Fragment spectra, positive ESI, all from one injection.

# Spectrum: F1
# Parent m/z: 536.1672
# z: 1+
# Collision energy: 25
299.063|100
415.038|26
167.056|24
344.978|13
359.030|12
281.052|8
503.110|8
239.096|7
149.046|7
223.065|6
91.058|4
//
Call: Likely siloxane background ion. (p = 0.95). Elutes at 534 s.

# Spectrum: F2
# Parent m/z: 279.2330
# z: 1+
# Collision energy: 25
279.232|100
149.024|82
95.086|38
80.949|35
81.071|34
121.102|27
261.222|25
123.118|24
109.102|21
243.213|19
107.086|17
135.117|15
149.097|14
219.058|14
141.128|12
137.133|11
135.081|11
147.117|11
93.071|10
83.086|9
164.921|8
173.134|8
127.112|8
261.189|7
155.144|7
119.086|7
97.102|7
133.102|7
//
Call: Ion formula C18H31O2+; adduct and structure open. Likely class: Fatty Acyls. (p = 1.00). Elutes at 530 s.
Peak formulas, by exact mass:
- m/z 279.232 C18H31O2+ (precursor)
- m/z 243.213 C18H27+ loss of 2 H2O
- m/z 155.144 C10H19O+
- m/z 149.097 C10H13O+
- m/z 147.117 C11H15+
- m/z 141.128 C9H17O+
- m/z 137.133 C10H17+
- m/z 135.117 C10H15+
- m/z 135.081 C9H11O+
- m/z 133.102 C10H13+
- m/z 127.112 C8H15O+
- m/z 123.118 C9H15+
- m/z 121.102 C9H13+
- m/z 119.086 C9H11+
- m/z 109.102 C8H13+
- m/z 107.086 C8H11+
- m/z 97.102 C7H13+
- m/z 95.086 C7H11+
- m/z 93.071 C7H9+
- m/z 83.086 C6H11+
- m/z 81.071 C6H9+

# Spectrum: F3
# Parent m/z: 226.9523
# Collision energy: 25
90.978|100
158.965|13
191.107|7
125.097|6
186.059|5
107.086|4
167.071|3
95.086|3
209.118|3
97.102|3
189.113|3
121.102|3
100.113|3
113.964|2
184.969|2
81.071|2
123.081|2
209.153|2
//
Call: Likely salt cluster ion: C3HO4F3Na3+. (p = 0.97). Elutes at 529 s.

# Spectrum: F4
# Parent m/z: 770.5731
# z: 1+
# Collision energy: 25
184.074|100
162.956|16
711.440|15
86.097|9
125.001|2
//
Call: Tentative composition C43H81NO8P+. (p = 0.81). Elutes at 538 s.
Peak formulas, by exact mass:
- m/z 184.074 C5H15NO4P+
- m/z 86.097 C5H12N+

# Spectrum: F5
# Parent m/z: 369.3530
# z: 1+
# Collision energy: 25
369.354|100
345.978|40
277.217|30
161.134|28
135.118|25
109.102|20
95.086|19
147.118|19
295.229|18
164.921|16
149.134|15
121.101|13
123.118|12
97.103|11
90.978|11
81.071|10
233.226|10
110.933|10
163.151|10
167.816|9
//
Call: Tentative composition C27H45+. (p = 0.76). Elutes at 538 s.
Peak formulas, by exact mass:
- m/z 369.354 C27H45+ (precursor)
- m/z 161.134 C12H17+
- m/z 149.134 C11H17+
- m/z 147.118 C11H15+
- m/z 135.118 C10H15+
- m/z 123.118 C9H15+
- m/z 121.101 C9H13+
- m/z 109.102 C8H13+
- m/z 97.103 C7H13+
- m/z 95.086 C7H11+
- m/z 81.071 C6H9+

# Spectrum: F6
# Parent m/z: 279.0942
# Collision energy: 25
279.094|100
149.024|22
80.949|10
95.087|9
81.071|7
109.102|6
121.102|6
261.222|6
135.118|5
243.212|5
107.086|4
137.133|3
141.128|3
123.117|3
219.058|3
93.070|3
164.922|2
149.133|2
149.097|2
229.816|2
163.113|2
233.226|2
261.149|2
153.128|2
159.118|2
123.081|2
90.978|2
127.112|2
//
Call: By mass alone: 123.081 C8H11O+, 95.087 C7H11+, 93.070 C7H9+, 81.071 C6H9+. No formula scored well. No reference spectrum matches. The spectrum may be mixed. Elutes at 531 s.

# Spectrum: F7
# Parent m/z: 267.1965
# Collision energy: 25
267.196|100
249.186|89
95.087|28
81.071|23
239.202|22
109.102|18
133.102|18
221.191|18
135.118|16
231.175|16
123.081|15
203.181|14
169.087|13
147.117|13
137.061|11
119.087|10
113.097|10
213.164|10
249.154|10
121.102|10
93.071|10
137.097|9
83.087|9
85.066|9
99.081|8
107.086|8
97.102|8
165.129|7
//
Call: Ion formula C16H27O3+; adduct and structure open. (p = 1.00). Elutes at 539 s.
Peak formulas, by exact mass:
- m/z 267.196 C16H27O3+ (precursor)
- m/z 239.202 C15H27O2+ loss of CO
- m/z 231.175 C16H23O+ loss of 2 H2O
- m/z 203.181 C15H23+ loss of CH2O2 + H2O
- m/z 169.087 C9H13O3+ loss of C7H14
- m/z 165.129 C11H17O+
- m/z 147.117 C11H15+
- m/z 137.097 C9H13O+
- m/z 137.061 C8H9O2+
- m/z 135.118 C10H15+
- m/z 133.102 C10H13+
- m/z 123.081 C8H11O+
- m/z 121.102 C9H13+
- m/z 119.087 C9H11+
- m/z 113.097 C7H13O+
- m/z 109.102 C8H13+
- m/z 107.086 C8H11+
- m/z 99.081 C6H11O+
- m/z 97.102 C7H13+
- m/z 95.087 C7H11+
- m/z 93.071 C7H9+
- m/z 85.066 C5H9O+
- m/z 83.087 C6H11+
- m/z 81.071 C6H9+

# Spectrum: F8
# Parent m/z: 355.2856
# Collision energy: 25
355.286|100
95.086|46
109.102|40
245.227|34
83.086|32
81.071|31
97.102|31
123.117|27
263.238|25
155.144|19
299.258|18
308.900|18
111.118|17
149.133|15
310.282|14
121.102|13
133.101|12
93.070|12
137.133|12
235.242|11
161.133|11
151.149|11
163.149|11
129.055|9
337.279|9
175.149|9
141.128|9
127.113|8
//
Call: Likely formula C21H38O4 ([M+H]+, ion C21H39O4+). (p = 0.89). Elutes at 539 s.
Peak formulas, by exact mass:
- m/z 355.286 C21H39O4+ (precursor)
- m/z 175.149 C13H19+
- m/z 163.149 C12H19+
- m/z 161.133 C12H17+
- m/z 155.144 C10H19O+
- m/z 151.149 C11H19+
- m/z 149.133 C11H17+
- m/z 137.133 C10H17+
- m/z 133.101 C10H13+
- m/z 129.055 C6H9O3+
- m/z 127.113 C8H15O+
- m/z 123.117 C9H15+
- m/z 121.102 C9H13+
- m/z 111.118 C8H15+
- m/z 109.102 C8H13+
- m/z 97.102 C7H13+
- m/z 95.086 C7H11+
- m/z 93.070 C7H9+
- m/z 83.086 C6H11+
- m/z 81.071 C6H9+

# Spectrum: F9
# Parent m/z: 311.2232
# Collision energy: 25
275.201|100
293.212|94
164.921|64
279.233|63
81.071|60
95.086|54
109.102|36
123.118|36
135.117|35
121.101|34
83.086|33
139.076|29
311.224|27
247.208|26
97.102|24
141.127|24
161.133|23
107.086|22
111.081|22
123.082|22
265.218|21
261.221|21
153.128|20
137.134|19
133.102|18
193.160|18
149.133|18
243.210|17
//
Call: Ion formula C18H31O4+; adduct and structure open. (p = 0.98). Elutes at 534 s.
Peak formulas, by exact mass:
- m/z 311.224 C18H31O4+ (precursor)
- m/z 265.218 C17H29O2+ loss of CH2O2
- m/z 247.208 C17H27O+ loss of CH2O2 + H2O
- m/z 193.160 C13H21O+
- m/z 153.128 C10H17O+
- m/z 149.133 C11H17+
- m/z 139.076 C8H11O2+
- m/z 137.134 C10H17+
- m/z 135.117 C10H15+
- m/z 133.102 C10H13+
- m/z 123.118 C9H15+
- m/z 123.082 C8H11O+
- m/z 121.101 C9H13+
- m/z 111.081 C7H11O+
- m/z 109.102 C8H13+
- m/z 107.086 C8H11+
- m/z 97.102 C7H13+
- m/z 95.086 C7H11+
- m/z 83.086 C6H11+
- m/z 81.071 C6H9+

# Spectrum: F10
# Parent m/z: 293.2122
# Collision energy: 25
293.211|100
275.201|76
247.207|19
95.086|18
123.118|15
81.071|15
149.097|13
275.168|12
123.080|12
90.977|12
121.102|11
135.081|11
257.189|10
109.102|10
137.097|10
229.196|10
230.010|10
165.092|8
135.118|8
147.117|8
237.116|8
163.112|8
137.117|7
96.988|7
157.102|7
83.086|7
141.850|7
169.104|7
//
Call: Mass differences fit CH2O2 to 247.207. By mass alone: 149.097 C10H13O+, 137.097 C9H13O+, 135.118 C10H15+, 135.081 C9H11O+, 123.118 C9H15+, 121.102 C9H13+, 109.102 C8H13+, 95.086 C7H11+, 83.086 C6H11+, 81.071 C6H9+. No formula scored well. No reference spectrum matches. Elutes at 528 s.

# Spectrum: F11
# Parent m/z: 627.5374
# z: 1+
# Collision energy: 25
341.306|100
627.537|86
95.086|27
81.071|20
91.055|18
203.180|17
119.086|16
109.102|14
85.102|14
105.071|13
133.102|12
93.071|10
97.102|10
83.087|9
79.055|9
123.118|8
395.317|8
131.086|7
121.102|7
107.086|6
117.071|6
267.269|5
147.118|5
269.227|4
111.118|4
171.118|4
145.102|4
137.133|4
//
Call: Ion formula C41H71O4+; adduct and structure open. Likely class: Glycerolipids. (p = 0.96). Elutes at 540 s.
Peak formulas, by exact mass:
- m/z 627.537 C41H71O4+ (precursor)
- m/z 203.180 C15H23+
- m/z 171.118 C13H15+
- m/z 147.118 C11H15+
- m/z 145.102 C11H13+
- m/z 133.102 C10H13+
- m/z 131.086 C10H11+
- m/z 123.118 C9H15+
- m/z 121.102 C9H13+
- m/z 119.086 C9H11+
- m/z 117.071 C9H9+
- m/z 111.118 C8H15+
- m/z 109.102 C8H13+
- m/z 107.086 C8H11+
- m/z 105.071 C8H9+
- m/z 97.102 C7H13+
- m/z 95.086 C7H11+
- m/z 93.071 C7H9+
- m/z 91.055 C7H7+
- m/z 85.102 C6H13+
- m/z 83.087 C6H11+
- m/z 81.071 C6H9+
- m/z 79.055 C6H7+

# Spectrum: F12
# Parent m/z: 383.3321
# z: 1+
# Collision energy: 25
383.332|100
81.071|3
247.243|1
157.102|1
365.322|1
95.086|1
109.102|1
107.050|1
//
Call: Tentatively 3,5-cholestadien-7-one, CC(C)CCCC(C)C1CCC2C3C(=O)C=C4C=CCCC4(C)C3CCC12C (C27H42O, [M+H]+). Likely class: Steroids and steroid derivatives. (p = 0.51). Elutes at 535 s.
Peak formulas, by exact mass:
- m/z 383.332 C27H43O+ (precursor)
- m/z 157.102 C12H13+
- m/z 109.102 C8H13+
- m/z 107.050 C7H7O+
- m/z 95.086 C7H11+
- m/z 81.071 C6H9+
Ranked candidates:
- 3,5-cholestadien-7-one, CC(C)CCCC(C)C1CCC2C3C(=O)C=C4C=CCCC4(C)C3CCC12C as [M+H]+ (51%)
- CC(C)CCCC(C)C1CCC2C3=CC=C4CC(=O)CCC4(C)C3CCC21C as [M+H]+ (13%)
- 7-Oxocholesterol, CC(C)CCCC(C)C1CCC2C3C(=O)C=C4CC(O)CCC4(C)C3CCC12C as [M+H-H2O]+ (4%)
- CC(C)CCCC(C)C1CCC2C3C(C=O)=C4C=CCCC4(C)C3CCC12C as [M+H]+ (4%)
- something else (28%)

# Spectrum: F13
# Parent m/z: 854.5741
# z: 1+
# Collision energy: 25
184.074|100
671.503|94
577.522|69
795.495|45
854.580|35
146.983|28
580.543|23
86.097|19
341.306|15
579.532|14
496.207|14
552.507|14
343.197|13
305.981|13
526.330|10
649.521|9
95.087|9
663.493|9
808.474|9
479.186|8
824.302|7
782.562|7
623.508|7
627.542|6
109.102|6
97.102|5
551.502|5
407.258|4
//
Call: Tentative composition C48H82NNaO8P+. Likely class: Glycerophospholipids. This scan alone may not settle the call. (p = 0.78). Elutes at 540 s.
Peak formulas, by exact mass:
- m/z 854.580 C48H82NNaO8P+ (precursor)
- m/z 663.493 C41H69NaO3P+
- m/z 526.330 C26H50NNaO6P+
- m/z 343.197 C24H25NO+•
- m/z 305.981 C10H6NNaO7P+
- m/z 146.983 C2H5NaO4P+
- m/z 109.102 C8H13+
- m/z 97.102 C7H13+
- m/z 95.087 C7H11+
- m/z 86.097 C5H12N+

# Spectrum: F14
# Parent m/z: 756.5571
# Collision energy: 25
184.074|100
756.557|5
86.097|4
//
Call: Likely formula C42H78NO8P ([M+H]+, ion C42H79NO8P+). Likely class: Glycerophospholipids. (p = 0.93). Elutes at 533 s.
Peak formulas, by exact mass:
- m/z 756.557 C42H79NO8P+ (precursor)
- m/z 184.074 C5H15NO4P+

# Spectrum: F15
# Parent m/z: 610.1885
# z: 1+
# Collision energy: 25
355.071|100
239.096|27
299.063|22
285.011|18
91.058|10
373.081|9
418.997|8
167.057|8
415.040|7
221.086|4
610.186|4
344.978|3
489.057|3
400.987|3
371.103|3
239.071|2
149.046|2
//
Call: Likely siloxane background ion. (p = 0.95). Elutes at 533 s.

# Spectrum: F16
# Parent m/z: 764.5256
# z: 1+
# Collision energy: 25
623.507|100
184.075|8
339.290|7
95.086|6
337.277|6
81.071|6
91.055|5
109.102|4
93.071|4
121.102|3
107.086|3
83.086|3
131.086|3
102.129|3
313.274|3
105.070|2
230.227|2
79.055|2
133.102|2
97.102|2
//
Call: Ion formula C43H75NO8P+; adduct and structure open. Elutes at 530 s.

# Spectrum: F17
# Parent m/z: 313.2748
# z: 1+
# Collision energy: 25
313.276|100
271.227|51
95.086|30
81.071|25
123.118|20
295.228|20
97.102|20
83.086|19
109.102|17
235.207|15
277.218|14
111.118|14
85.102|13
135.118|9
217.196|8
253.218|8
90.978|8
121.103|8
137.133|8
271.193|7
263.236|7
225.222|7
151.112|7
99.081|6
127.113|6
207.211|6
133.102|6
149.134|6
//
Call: Ion formula C19H37O3+; adduct and structure open. (p = 0.99). Elutes at 537 s.
Peak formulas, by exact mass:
- m/z 313.276 C19H37O3+ (precursor)
- m/z 253.218 C16H29O2+ loss of C3H8O
- m/z 225.222 C15H29O+ loss of C4H8O2
- m/z 217.196 C16H25+ loss of C3H12O3
- m/z 151.112 C10H15O+
- m/z 149.134 C11H17+
- m/z 137.133 C10H17+
- m/z 135.118 C10H15+
- m/z 133.102 C10H13+
- m/z 127.113 C8H15O+
- m/z 123.118 C9H15+
- m/z 121.103 C9H13+
- m/z 111.118 C8H15+
- m/z 109.102 C8H13+
- m/z 99.081 C6H11O+
- m/z 97.102 C7H13+
- m/z 95.086 C7H11+
- m/z 85.102 C6H13+
- m/z 83.086 C6H11+
- m/z 81.071 C6H9+

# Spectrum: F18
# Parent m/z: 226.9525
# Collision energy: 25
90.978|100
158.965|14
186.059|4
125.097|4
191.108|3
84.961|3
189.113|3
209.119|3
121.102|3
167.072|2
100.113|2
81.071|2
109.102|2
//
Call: Likely salt cluster ion: C3HO4F3Na3+. (p = 0.97). Elutes at 537 s.

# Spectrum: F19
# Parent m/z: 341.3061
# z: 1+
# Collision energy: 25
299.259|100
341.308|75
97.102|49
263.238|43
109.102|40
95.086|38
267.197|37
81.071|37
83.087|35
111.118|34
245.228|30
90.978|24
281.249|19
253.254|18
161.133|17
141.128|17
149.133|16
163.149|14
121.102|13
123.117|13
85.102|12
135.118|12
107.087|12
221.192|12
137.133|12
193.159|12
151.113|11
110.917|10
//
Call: Likely formula C21H40O3 ([M+H]+, ion C21H41O3+). (p = 0.82). Elutes at 529 s.
Peak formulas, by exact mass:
- m/z 341.308 C21H41O3+ (precursor)
- m/z 281.249 C18H33O2+ loss of C3H8O
- m/z 253.254 C17H33O+ loss of C4H8O2
- m/z 245.228 C18H29+ loss of C3H12O3
- m/z 163.149 C12H19+
- m/z 161.133 C12H17+
- m/z 151.113 C10H15O+
- m/z 149.133 C11H17+
- m/z 141.128 C9H17O+
- m/z 137.133 C10H17+
- m/z 135.118 C10H15+
- m/z 123.117 C9H15+
- m/z 121.102 C9H13+
- m/z 111.118 C8H15+
- m/z 109.102 C8H13+
- m/z 107.087 C8H11+
- m/z 97.102 C7H13+
- m/z 95.086 C7H11+
- m/z 85.102 C6H13+
- m/z 83.087 C6H11+
- m/z 81.071 C6H9+

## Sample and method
Organism: Mus musculus
MS platform: Thermo Q Exactive Plus Orbitrap
Sample: material: liver; method: positive mode, reversed phase C18; treatment: normal diet; genotype: wild type; time: 16 weeks; chromatography: Reversed phase; ACQUITY UPLC CSH C18 (100 x 2.1mm,1.7um)
Data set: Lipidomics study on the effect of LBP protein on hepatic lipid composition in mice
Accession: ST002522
